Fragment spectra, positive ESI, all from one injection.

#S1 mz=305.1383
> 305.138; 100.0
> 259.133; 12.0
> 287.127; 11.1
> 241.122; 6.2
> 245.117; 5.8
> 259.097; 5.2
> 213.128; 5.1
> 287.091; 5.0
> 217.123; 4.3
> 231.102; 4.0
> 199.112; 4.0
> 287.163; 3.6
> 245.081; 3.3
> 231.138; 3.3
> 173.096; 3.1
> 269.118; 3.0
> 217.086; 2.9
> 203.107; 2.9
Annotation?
Mass differences fit CH2O2 to 259.133, C2H6O to 259.097, C2H4O2 to 245.117, CH2O2 + H2O to 241.122. Retention 7.5 min.

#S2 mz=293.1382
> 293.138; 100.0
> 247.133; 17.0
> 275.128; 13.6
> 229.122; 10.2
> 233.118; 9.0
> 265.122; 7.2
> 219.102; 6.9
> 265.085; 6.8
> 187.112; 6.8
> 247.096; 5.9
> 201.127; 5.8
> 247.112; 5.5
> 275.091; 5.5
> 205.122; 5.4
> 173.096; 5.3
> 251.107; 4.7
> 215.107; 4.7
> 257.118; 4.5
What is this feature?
Mass differences fit H2O to 275.128, CH2O2 to 247.133, C2H4O2 to 233.118, CH2O2 + H2O to 229.122. Retention 7.6 min.

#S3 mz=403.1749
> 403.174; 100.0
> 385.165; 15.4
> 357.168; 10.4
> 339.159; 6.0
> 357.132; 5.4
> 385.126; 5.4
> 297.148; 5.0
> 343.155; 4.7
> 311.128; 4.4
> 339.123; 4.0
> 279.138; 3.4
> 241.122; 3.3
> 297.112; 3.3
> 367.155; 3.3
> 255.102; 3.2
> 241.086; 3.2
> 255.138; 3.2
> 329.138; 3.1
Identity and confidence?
Mass differences fit 2 H2O to 367.155, C2H4O2 to 343.155, CH2O2 + H2O to 339.159. Retention 7.7 min.

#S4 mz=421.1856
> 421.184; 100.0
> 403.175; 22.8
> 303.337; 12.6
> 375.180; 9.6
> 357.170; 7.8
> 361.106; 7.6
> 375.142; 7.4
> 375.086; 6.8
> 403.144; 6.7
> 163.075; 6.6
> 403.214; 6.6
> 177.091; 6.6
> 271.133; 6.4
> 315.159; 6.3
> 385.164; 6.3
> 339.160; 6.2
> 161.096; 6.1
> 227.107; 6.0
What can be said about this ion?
Not annotated. Retention 7.7 min.

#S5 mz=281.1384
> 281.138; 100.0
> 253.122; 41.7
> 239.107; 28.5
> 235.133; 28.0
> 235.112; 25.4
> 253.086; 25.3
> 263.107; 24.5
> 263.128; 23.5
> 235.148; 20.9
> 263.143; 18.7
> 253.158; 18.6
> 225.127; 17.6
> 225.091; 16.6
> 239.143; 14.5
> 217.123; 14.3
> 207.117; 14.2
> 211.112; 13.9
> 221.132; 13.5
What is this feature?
Tentative composition C15H21O5+. Retention 7.7 min.

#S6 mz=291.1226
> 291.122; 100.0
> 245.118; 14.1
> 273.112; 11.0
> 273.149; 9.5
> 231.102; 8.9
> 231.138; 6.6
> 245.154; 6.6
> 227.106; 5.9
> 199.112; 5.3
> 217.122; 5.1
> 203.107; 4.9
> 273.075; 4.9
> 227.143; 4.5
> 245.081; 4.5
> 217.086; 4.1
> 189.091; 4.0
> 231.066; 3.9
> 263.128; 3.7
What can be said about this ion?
Mass differences fit CH2O2 to 245.118, C2H4O2 to 231.102, CH2O2 + H2O to 227.106, C2H2O3 to 217.122. Retention 7.8 min.

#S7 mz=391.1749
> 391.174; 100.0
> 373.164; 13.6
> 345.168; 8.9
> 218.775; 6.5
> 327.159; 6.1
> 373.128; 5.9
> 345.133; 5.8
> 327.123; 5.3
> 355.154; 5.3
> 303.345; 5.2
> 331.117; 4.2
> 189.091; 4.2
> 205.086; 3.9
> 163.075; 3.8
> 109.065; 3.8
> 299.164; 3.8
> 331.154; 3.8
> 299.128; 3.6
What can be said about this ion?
Mass differences fit CH2O2 + H2O to 327.159. By mass alone: 109.065 C7H9O+. Retention 7.8 min.

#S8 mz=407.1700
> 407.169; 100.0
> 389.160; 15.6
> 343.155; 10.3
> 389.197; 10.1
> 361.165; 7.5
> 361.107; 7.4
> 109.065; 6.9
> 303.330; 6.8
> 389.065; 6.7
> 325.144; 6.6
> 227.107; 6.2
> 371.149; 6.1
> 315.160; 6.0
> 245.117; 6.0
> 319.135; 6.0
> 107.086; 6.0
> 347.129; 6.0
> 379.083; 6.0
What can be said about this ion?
The ion is C21H27O8+. Retention 7.9 min.

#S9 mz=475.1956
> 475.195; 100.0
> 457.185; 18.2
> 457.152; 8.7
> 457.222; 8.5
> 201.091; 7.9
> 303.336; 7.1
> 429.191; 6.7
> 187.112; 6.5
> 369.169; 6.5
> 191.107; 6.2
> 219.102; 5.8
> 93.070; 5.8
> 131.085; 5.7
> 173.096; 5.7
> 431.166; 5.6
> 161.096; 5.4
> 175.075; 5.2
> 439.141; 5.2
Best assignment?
Mass differences fit CH2O2 to 429.191. By mass alone: 93.070 C7H9+. Retention 7.9 min.

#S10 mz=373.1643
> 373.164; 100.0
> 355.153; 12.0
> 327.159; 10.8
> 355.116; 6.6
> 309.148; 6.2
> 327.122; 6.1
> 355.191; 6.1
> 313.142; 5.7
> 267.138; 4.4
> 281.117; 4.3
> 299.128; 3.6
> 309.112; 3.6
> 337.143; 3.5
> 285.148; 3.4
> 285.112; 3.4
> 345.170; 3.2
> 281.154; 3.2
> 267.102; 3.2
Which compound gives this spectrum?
Tentative composition C21H25O6+. Retention 8.0 min.

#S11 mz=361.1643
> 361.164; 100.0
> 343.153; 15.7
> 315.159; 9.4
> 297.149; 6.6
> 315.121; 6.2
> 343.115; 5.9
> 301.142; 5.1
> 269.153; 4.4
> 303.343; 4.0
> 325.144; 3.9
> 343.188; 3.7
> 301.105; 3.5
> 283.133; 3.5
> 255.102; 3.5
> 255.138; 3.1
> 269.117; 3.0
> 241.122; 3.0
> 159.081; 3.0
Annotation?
The ion is C20H25O6+. This scan alone may not settle the call. Retention 8.0 min.

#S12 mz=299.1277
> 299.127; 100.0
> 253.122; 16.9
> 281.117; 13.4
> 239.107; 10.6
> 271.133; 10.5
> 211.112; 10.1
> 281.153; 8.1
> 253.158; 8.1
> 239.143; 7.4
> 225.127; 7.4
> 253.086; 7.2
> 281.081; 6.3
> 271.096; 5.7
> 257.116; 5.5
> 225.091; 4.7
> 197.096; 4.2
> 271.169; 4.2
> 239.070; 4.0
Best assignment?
Mass differences fit CH2O2 to 253.122, C2H6O to 253.086, C2H4O2 to 239.107, C2H2O3 to 225.127. Retention 8.0 min.

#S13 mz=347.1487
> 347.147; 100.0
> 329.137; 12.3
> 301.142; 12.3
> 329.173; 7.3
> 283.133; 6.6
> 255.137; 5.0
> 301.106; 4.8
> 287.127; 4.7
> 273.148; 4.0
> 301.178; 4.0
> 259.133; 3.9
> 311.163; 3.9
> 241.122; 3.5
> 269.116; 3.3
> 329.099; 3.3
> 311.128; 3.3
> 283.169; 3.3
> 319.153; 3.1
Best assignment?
Mass differences fit 2 H2O to 311.128, CH2O2 + H2O to 283.133. Retention 8.0 min.

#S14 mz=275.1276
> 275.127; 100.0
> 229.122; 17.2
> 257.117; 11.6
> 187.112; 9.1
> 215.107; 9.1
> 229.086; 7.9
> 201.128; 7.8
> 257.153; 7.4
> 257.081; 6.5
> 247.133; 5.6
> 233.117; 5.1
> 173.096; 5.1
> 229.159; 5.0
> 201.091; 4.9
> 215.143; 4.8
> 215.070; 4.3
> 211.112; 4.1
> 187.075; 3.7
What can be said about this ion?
Mass differences fit CH2O2 to 229.122, C2H6O to 229.086, C2H4O2 to 215.107, C2H2O3 to 201.128. Retention 8.1 min.

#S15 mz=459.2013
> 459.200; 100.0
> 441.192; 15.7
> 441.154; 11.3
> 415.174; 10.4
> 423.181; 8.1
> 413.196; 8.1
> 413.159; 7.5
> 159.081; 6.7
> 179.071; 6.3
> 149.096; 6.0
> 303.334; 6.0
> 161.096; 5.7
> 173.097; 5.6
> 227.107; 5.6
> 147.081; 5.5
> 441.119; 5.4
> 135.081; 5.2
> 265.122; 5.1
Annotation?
Mass differences fit H2O to 441.192, 2 H2O to 423.181. By mass alone: 135.081 C9H11O+. Retention 8.1 min.

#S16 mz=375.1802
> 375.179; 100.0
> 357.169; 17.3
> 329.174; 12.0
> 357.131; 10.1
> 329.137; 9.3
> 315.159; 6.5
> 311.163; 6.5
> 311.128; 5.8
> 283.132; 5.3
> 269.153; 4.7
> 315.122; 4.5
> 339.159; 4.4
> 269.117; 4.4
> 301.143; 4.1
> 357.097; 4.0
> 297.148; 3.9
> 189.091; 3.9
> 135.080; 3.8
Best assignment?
Mass differences fit C2H4O2 to 315.159. Retention 8.1 min.

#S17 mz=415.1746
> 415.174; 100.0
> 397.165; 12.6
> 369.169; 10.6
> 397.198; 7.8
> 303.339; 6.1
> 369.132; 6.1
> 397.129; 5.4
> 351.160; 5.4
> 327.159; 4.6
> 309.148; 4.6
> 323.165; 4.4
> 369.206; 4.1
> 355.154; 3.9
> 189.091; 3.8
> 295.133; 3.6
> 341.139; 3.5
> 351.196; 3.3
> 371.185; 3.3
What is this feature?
Mass differences fit H2O to 397.165, CO2 to 371.185, C2H4O2 to 355.154, CH2O2 + H2O to 351.160. Retention 8.2 min.

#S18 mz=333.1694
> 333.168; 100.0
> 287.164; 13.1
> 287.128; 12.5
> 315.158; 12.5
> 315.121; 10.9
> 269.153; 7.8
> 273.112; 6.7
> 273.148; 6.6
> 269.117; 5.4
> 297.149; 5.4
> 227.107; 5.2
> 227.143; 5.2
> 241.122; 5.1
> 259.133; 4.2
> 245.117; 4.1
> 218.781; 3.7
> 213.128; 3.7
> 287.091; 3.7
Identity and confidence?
Mass differences fit 2 H2O to 297.149, C2H6O to 287.128, C2H4O2 to 273.148, CH2O2 + H2O to 269.153. Retention 8.2 min.

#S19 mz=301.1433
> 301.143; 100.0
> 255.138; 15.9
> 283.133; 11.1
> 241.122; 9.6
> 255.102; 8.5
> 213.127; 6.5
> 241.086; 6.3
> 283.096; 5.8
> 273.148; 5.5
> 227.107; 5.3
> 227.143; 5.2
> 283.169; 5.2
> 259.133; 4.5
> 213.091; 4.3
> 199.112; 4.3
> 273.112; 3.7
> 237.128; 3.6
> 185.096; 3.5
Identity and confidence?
The ion is C18H21O4+. Retention 8.2 min.

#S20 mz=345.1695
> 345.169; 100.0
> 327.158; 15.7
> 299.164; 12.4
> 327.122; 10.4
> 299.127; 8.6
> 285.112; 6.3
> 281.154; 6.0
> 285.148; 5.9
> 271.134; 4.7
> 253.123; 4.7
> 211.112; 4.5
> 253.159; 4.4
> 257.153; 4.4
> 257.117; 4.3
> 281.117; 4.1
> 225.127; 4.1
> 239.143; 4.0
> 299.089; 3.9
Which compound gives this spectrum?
The ion is C20H25O5+. Retention 8.2 min.

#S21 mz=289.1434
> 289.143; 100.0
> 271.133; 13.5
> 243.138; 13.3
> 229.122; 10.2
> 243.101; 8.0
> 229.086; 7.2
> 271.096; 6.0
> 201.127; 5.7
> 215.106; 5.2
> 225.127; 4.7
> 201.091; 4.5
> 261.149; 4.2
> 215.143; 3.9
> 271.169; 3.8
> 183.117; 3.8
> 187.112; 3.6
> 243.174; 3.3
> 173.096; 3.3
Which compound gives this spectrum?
Mass differences fit H2O to 271.133, CH2O2 to 243.138, C2H4O2 to 229.122, CH2O2 + H2O to 225.127. Retention 8.2 min.

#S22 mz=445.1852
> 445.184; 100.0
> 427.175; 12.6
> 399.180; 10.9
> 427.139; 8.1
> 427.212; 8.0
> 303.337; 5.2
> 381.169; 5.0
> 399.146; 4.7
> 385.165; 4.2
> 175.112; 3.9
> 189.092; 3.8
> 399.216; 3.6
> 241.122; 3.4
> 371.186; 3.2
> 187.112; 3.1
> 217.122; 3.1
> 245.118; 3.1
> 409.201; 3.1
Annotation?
Mass differences fit C2H6O to 399.146, C2H4O2 to 385.165, C2H2O3 to 371.186. Retention 8.2 min.

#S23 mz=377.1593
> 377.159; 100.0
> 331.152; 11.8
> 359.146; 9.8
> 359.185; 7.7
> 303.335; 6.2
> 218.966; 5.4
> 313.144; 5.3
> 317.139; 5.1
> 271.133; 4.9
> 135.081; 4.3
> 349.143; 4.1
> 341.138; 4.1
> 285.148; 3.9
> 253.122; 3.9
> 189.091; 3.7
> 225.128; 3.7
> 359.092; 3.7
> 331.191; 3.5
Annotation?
Mass differences fit C2H4O2 to 317.139, CH2O2 + H2O to 313.144. By mass alone: 135.081 C9H11O+. Retention 8.3 min.

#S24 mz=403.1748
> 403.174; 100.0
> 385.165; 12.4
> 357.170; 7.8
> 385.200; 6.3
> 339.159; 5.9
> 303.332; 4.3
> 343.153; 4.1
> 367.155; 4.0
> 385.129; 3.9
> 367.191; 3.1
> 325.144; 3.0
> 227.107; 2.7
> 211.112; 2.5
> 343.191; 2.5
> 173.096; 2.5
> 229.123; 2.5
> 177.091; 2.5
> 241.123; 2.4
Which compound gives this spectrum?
Mass differences fit H2O to 385.165, 2 H2O to 367.155, CH2O2 to 357.170, CH2O2 + H2O to 339.159. Retention 8.3 min.

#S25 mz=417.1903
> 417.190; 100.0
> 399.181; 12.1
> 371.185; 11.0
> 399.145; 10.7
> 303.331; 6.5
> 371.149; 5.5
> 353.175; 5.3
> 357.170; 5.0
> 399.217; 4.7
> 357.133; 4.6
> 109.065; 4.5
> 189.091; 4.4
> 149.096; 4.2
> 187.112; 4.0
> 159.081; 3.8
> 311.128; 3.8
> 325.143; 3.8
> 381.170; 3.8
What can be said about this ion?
Mass differences fit H2O to 399.181, CH2O2 to 371.185, C2H6O to 371.149, CH2O2 + H2O to 353.175. By mass alone: 109.065 C7H9O+. Retention 8.3 min.

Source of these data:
Instrument: Orbitrap QExactive HF
Preparation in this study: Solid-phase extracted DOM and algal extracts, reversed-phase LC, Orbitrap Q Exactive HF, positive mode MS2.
Material: Suwannee River NOM reference standard
Run type: standard
Title: DOM Interlab-LCMS 2021 - lab15
MassIVE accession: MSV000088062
